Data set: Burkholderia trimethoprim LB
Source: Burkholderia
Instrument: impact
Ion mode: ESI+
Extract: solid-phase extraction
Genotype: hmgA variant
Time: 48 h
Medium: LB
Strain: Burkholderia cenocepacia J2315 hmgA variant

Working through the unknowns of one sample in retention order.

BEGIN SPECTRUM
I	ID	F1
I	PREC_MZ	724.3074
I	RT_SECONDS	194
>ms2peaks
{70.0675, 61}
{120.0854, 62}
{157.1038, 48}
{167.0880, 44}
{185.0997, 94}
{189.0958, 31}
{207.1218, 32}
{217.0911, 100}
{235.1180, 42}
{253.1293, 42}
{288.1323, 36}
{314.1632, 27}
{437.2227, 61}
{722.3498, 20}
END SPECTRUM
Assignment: Tentative composition C31H46N7O13+. A better scan would help confirm this.
Annotated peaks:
207.1218 = C9H19O5+

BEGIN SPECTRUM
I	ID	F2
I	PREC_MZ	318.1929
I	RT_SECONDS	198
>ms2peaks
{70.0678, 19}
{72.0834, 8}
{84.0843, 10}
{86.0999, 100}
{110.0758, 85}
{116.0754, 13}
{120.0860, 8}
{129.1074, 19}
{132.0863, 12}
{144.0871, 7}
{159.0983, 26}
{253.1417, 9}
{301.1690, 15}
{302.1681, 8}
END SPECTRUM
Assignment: Tentative composition C15H28NO6+. The call may need more than this one scan. Much of the strong signal is not assigned to this ion.

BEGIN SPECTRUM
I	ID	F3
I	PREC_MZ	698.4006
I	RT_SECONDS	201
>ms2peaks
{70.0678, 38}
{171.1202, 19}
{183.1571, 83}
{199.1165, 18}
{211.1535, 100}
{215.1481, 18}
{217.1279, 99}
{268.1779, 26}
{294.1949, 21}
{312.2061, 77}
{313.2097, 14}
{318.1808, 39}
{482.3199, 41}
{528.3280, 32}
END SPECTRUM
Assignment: Tentative composition C32H56N7O10+. A better scan would help confirm this.
Annotated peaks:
294.1949 = C19H24N3+
312.2061 = C19H26N3O+
318.1808 = C17H24N3O3+

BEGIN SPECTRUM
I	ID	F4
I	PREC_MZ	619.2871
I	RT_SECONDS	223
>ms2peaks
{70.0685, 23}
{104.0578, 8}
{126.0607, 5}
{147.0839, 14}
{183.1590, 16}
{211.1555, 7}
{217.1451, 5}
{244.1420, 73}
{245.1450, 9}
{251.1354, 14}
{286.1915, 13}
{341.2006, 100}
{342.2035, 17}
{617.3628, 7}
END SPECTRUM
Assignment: C29H43N6O7S+; most likely C29H42N6O7S as [M+H]+. No structure assigned. A better scan would help confirm this.
Candidates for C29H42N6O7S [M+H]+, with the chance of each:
CSCCC(N)C(=O)NC(Cc1ccccc1)C(=O)N1CCCC1C(=O)N1CCCC1C(=O)NC(CCC(N)=O)C(=O)O (in silico) (0.13)
not listed (0.87)
Annotated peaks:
147.0839 = C7H15OS+
211.1555 = C10H19N4O+
251.1354 = C8H19N4O5+
286.1915 = C17H24N3O+

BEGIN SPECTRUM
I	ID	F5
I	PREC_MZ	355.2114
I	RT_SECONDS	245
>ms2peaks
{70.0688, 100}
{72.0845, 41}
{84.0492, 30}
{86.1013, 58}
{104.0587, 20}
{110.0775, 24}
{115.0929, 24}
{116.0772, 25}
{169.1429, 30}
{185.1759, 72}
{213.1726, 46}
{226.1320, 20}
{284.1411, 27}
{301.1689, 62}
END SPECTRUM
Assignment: Tentative composition C18H28N4NaO2+. This ion alone may not settle the call. Much of the strong signal is not assigned to this ion.

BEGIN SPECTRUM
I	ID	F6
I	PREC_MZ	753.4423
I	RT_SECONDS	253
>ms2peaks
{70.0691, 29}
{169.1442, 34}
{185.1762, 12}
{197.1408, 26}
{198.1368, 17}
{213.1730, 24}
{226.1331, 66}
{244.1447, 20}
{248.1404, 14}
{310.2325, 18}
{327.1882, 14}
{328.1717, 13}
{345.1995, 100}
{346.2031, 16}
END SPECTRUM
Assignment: C35H61N8O10+; most likely C35H60N8O10 as [M+H]+. No structure assigned. A better scan would help confirm this.
Annotated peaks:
169.1442 = C8H17N4+
185.1762 = C9H21N4+
226.1331 = C14H16N3+
244.1447 = C14H18N3O+

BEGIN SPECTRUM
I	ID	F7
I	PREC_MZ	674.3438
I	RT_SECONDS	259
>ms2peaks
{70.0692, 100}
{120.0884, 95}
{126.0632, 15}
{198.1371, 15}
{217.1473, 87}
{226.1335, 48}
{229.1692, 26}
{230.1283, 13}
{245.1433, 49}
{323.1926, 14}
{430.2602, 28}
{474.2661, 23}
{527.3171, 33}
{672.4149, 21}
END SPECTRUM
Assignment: Tentative composition C32H48N7O9+. A better scan would help confirm this.
Annotated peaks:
226.1335 = C14H16N3+
230.1283 = C13H16N3O+
323.1926 = C12H27N4O6+

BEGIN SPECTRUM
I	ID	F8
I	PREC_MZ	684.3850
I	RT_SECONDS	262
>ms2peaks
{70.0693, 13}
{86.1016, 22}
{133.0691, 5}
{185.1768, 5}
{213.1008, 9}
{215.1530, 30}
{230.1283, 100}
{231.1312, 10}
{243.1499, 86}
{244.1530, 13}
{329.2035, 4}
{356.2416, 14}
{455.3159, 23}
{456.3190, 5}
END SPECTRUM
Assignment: C31H54N7O10+; most likely C31H53N7O10 as [M+H]+. No structure assigned. A better scan would help confirm this.
Annotated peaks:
185.1768 = C9H21N4+
215.1530 = C14H19N2+
230.1283 = C13H16N3O+
243.1499 = C15H19N2O+

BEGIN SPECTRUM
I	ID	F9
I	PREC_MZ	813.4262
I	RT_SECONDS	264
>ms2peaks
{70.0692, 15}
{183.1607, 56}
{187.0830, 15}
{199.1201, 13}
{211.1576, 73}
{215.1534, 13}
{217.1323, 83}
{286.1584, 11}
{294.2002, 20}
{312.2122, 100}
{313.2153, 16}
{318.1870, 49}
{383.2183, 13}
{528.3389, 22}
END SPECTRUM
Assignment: Tentative composition C36H61N8O13+. A better scan would help confirm this.
Annotated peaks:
187.0830 = C6H11N4O3+
215.1534 = C14H19N2+
217.1323 = C13H17N2O+
294.2002 = C12H28N3O5+

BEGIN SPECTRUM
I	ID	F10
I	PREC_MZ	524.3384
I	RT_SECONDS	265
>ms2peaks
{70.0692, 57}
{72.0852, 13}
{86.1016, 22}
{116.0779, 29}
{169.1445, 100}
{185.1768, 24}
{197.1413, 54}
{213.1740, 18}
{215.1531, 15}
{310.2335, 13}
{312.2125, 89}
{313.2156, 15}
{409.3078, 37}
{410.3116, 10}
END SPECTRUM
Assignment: Tentative composition C26H46N5O6+. A better scan would help confirm this.
Annotated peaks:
169.1445 = C8H17N4+
185.1768 = C9H21N4+
215.1531 = C14H19N2+
310.2335 = C13H32N3O5+
312.2125 = C12H30N3O6+
409.3078 = C23H41N2O4+

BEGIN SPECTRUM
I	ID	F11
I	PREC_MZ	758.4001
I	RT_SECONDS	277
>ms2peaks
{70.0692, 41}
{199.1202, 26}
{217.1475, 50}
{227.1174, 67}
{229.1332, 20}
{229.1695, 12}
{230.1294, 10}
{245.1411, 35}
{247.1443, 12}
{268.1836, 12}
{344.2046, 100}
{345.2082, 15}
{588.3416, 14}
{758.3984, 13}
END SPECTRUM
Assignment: Tentative composition C37H56N7O10+. A better scan would help confirm this.
Annotated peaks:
227.1174 = C14H15N2O+
229.1332 = C14H17N2O+
230.1294 = C13H16N3O+
247.1443 = C14H19N2O2+
758.3984 = C37H56N7O10+ (precursor)

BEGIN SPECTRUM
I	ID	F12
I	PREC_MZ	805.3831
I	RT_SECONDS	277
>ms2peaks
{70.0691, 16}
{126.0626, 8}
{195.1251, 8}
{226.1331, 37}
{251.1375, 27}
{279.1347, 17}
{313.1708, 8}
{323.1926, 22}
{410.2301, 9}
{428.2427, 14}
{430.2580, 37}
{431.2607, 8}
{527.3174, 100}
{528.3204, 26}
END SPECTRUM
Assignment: Tentative composition C37H57N8O10S+. A better scan would help confirm this.
Candidates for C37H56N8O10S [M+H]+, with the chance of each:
CSCCC(N)C(=O)NC(Cc1ccccc1)C(=O)N1CCCC1C(=O)N1CCCC1C(=O)NC(CCC(N)=O)C(=O)NC(CO)C(=O)NC(C(=O)O)C(C)C (in silico) (0.12)
not listed (0.88)

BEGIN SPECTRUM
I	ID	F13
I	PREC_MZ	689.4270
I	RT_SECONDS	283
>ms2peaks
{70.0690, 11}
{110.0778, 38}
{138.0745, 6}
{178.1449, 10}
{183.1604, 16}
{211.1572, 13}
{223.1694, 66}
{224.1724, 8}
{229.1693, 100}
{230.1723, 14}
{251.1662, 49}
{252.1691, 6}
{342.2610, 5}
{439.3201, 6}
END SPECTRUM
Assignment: C34H57N8O7+; most likely C34H56N8O7 as [M+H]+. No structure assigned. A better scan would help confirm this.
Candidates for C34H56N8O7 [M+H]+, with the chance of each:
CC(C)CC(NC(=O)C1CCCN1C(=O)C(CC(C)C)NC(=O)C1CCCN1C(=O)C(CC(C)C)NC(=O)C(N)Cc1cnc[nH]1)C(=O)O (0.22)
CC(C)CC(N)C(=O)NC(Cc1cnc[nH]1)C(=O)NC(CC(C)C)C(=O)N1CCCC1C(=O)NC(CC(C)C)C(=O)N1CCCC1C(=O)O (0.03)
not listed (0.75)
Annotated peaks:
178.1449 = C8H20NO3+
223.1694 = C14H23O2+

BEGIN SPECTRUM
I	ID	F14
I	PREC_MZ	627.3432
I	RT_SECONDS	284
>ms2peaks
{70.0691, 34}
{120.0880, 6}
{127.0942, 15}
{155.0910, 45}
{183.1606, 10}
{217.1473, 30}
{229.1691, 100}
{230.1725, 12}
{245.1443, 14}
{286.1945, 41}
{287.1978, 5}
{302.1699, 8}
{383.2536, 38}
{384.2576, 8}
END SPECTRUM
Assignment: Tentative composition C32H47N6O7+. A better scan would help confirm this.
Candidates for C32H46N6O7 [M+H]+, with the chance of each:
Isoleucine, L-prolyl-phenylalanyl-prolylglycyl-prolyl-, CCC(C)C(NC(=O)C1CCCN1C(=O)CNC(=O)C1CCCN1C(=O)C(Cc1ccccc1)NC(=O)C1CCCN1)C(=O)O (0.24)
not listed (0.76)
Annotated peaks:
302.1699 = C13H24N3O5+

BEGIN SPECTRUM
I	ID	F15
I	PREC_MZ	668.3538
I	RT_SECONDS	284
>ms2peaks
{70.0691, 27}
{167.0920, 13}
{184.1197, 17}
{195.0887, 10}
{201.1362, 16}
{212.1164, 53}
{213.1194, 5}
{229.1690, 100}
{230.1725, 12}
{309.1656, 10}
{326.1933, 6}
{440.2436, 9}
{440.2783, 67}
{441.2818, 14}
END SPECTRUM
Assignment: Tentative composition C30H50N7O10+. A better scan would help confirm this.
Annotated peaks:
184.1197 = C7H14N5O+
212.1164 = C13H14N3+
